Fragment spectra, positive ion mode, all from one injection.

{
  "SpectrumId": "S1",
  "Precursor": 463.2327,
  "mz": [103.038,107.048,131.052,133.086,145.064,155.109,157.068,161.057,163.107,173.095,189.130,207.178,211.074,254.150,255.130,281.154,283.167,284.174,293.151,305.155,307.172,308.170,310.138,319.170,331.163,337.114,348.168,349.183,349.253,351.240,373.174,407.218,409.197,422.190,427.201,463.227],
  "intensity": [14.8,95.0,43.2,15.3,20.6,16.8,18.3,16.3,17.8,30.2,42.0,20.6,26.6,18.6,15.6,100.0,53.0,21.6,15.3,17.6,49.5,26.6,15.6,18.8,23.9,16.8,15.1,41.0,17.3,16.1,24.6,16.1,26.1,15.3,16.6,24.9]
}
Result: Neutral losses: C6H12O6 to 283.167. Low-mass fragments fit 163.107 C6H15N2O3+, 103.038 C4H7O3+. It comes off at 223 s.

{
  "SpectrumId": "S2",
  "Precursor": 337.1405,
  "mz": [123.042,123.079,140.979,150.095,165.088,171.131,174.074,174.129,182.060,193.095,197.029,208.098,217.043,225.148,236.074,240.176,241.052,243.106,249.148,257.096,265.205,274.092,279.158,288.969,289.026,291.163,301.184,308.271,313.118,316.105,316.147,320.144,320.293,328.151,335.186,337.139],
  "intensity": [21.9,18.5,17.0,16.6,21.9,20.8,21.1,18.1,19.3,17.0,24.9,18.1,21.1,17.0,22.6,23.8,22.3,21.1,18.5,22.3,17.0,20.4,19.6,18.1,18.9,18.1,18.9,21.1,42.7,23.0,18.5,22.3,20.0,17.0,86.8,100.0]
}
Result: Composition C19H22NaO4+; not identified further. Another ion of the same compound would help confirm this. Much of the strong signal is not assigned to this ion. It comes off at 212 s.

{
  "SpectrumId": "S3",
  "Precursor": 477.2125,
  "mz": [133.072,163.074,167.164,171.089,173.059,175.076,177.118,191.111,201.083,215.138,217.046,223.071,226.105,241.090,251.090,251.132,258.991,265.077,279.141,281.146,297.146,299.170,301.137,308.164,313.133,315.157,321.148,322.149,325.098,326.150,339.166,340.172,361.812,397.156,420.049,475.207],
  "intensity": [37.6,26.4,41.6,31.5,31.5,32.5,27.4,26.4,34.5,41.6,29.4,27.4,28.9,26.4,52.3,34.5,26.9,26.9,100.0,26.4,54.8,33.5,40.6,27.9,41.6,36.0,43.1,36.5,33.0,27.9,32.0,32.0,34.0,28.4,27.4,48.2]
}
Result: Tentative composition C25H33O9+. This spectrum alone may not be enough to confirm it. Much of the strong signal is not assigned to this ion. It comes off at 199 s.

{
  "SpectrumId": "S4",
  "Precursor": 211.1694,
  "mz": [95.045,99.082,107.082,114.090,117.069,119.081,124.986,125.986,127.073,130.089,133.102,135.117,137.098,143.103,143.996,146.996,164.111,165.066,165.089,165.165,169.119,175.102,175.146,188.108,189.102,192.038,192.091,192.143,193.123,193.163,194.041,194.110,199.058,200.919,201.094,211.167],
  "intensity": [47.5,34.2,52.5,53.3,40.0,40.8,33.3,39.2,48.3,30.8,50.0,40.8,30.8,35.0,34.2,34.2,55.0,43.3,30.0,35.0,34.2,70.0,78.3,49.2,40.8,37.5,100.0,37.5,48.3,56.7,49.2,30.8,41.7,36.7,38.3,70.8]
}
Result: Low-mass fragments fit 165.165 C12H21+, 137.098 C9H13O+, 99.082 C6H11O+. It comes off at 208 s.

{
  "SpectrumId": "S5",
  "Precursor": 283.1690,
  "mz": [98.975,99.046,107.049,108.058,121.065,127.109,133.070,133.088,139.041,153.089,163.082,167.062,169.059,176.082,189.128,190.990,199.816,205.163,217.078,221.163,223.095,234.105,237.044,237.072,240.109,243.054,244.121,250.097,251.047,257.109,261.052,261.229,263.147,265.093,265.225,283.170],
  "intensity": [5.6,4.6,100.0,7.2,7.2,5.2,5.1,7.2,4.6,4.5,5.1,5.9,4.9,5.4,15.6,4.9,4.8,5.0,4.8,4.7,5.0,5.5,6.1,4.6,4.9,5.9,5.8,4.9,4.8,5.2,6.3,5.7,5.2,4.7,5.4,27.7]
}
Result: Main product ions: 189.128 C13H17O+, 107.049 C7H7O+. Tentative composition C19H23O2+. (p = 0.54). It comes off at 229 s.

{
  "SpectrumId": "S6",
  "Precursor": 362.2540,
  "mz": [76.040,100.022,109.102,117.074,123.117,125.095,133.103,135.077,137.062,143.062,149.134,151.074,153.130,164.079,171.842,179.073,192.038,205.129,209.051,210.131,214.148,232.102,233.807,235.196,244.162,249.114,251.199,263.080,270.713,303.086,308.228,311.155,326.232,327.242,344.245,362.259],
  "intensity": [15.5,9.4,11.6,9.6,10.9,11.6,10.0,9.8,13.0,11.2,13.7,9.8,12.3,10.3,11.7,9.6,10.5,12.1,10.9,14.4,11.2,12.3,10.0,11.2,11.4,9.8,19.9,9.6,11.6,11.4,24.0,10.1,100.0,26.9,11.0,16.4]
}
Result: Main product ions: 326.232 C18H32NO4+, 149.134 C11H17+, 76.040 C2H6NO2+. Tentative composition C18H36NO6+. It comes off at 202 s.

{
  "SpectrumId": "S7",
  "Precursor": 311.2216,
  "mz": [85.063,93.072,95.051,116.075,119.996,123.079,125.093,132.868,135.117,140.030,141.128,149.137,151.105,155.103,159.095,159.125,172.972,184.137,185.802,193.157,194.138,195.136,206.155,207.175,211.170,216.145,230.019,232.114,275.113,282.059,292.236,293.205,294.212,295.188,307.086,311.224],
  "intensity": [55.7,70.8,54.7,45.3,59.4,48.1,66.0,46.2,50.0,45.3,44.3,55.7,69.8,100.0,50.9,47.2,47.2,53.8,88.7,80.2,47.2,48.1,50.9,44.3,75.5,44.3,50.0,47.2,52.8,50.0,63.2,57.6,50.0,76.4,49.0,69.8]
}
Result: Tentative composition C18H31O4+. This scan alone may not settle the call. Much of the strong signal is not assigned to this ion. It comes off at 236 s.

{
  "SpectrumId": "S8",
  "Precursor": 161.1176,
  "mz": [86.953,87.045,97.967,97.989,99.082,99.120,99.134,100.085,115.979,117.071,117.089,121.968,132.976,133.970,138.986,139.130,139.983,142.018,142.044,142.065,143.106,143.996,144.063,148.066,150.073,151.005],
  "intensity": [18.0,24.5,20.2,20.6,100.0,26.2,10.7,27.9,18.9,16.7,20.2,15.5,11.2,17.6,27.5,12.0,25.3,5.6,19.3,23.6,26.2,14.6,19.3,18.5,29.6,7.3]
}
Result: Fragment formulas: 143.106 C8H15O2+, 87.045 C4H7O2+. Tentative composition C8H17O3+. Much of the strong signal is not assigned to this ion. It comes off at 222 s.

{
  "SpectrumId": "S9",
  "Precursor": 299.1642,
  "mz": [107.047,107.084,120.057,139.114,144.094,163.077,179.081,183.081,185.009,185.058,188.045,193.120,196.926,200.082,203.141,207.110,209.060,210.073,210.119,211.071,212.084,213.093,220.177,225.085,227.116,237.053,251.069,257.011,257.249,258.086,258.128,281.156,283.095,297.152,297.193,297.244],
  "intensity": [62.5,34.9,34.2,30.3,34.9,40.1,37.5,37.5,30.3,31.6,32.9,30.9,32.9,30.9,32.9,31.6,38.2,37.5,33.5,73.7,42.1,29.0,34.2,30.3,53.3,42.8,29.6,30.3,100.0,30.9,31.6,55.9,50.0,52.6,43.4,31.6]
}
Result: Tentative composition C19H23O3+. Much of the strong signal is not assigned to this ion. It comes off at 225 s.

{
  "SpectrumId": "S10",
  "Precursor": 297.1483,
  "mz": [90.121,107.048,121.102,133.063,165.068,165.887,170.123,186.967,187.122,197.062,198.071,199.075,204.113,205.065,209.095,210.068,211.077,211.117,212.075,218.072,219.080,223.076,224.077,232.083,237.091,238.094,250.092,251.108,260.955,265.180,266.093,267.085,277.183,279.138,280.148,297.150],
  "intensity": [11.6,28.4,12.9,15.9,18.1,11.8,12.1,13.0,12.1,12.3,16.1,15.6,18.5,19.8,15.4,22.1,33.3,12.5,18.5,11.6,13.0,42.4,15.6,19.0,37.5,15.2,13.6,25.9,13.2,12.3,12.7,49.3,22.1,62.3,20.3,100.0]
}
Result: Main product ions: 279.138 C19H19O2+, 237.091 C16H13O2+, 223.076 C15H11O2+, 211.077 C14H11O2+. Tentative composition C19H21O3+. It comes off at 204 s.

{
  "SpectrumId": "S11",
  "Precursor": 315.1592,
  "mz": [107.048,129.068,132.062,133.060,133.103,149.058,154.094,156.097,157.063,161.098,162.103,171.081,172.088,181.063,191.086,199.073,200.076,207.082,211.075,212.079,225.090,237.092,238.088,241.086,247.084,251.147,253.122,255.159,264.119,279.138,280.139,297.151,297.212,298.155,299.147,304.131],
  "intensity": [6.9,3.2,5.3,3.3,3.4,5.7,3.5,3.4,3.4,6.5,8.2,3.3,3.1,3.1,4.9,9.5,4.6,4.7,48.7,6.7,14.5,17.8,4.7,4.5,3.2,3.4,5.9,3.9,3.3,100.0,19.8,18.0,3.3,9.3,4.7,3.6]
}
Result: Fragments: 297.151 C19H21O3+, 279.138 C19H19O2+, 237.092 C16H13O2+, 211.075 C14H11O2+. Tentatively Oc1ccc2cc1Oc1ccc(cc1)CCC(O)CC(O)CC2 or a related isomer (C19H22O4, [M+H]+). (p = 0.51). It comes off at 210 s.
Chance of each structure for C19H22O4 [M+H]+: Oc1ccc2cc1Oc1ccc(cc1)CCC(O)CC(O)CC2: 0.32; Oc1ccc2cc1Oc1ccc(cc1)CCCCC(O)C(O)C2 (in silico): 0.04; Oc1ccc2cc1Oc1ccc(cc1)C(O)CCCC(O)CC2: 0.04; Oc1ccc2cc1Oc1ccc(cc1)C(O)CC(O)CCCC2: 0.03; other: 0.57

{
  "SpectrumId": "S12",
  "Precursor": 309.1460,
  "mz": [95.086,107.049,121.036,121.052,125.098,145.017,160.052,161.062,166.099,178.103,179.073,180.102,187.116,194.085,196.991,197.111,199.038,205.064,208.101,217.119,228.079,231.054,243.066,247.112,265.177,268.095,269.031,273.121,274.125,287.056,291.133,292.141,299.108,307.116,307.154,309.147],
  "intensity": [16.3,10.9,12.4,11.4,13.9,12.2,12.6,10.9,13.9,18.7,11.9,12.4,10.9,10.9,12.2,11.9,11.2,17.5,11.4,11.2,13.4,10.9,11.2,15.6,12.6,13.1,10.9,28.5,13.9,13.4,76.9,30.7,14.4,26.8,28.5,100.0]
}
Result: Neutral losses: C5H7NO3 to 180.102. Low-mass fragments fit 95.086 C7H11+. It comes off at 198 s.

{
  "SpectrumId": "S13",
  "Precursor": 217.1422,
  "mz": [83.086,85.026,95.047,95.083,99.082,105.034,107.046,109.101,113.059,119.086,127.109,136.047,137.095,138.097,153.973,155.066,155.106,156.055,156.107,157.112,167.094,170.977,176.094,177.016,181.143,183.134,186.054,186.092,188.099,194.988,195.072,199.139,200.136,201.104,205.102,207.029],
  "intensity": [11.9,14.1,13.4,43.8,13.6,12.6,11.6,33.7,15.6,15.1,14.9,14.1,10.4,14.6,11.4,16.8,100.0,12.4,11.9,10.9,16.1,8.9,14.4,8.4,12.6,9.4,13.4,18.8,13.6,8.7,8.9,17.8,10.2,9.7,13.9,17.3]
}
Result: Tentative composition C11H21O4+. This scan alone may not settle the call. Much of the strong signal is not assigned to this ion. It comes off at 227 s.

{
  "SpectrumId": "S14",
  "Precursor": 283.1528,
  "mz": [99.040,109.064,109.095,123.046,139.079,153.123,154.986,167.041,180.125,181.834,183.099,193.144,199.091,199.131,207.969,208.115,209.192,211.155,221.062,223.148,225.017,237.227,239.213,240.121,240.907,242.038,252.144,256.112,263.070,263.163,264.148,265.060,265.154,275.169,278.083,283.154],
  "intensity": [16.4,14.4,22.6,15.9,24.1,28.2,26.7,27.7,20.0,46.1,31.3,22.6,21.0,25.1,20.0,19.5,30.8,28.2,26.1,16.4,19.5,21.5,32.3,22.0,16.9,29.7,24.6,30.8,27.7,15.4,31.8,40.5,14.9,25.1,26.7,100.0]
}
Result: Tentative composition C13H24NaO5+. This spectrum alone may not be enough to confirm it. Much of the strong signal is not assigned to this ion. It comes off at 197 s.

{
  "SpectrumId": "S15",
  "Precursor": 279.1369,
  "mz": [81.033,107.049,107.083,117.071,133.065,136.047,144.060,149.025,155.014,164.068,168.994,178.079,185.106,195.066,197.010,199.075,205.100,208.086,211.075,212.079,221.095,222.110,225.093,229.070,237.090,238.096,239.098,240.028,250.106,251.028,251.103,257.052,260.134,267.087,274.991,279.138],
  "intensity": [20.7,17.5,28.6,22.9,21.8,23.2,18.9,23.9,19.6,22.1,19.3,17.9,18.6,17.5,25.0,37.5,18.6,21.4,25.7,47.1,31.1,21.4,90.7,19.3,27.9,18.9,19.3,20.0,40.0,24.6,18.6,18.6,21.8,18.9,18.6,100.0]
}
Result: Neutral losses: C3H6 to 237.090, C5H8 to 211.075. Low-mass fragments fit 117.071 C9H9+. It comes off at 211 s.

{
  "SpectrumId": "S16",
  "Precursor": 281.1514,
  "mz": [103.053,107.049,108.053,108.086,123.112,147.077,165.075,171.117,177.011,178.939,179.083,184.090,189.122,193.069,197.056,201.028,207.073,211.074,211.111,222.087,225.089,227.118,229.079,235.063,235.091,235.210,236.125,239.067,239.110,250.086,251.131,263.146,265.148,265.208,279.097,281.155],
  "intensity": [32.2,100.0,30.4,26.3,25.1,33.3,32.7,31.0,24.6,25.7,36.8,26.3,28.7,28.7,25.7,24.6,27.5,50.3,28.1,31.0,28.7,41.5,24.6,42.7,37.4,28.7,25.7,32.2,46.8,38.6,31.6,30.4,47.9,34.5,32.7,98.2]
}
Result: Neutral losses: 3 H2O to 227.118, C4H8 to 225.089. It comes off at 228 s.

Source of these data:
Source: Homo sapiens
Mass spectrometer: maXis
Study design: Skin swabs from Hadza people and from chimpanzees, plus environmental items such as repellents, were profiled by untargeted LC-MS/MS. The design compares skin of different body sites and species against control blanks.
Preparation in this study: Skin swabs extracted; C18 reversed-phase LC-MS/MS, positive mode, maXis qTOF.
Material: skin swab
Method: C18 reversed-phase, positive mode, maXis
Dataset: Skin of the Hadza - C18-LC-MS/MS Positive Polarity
Keywords: food, honey, plants, environment
MassIVE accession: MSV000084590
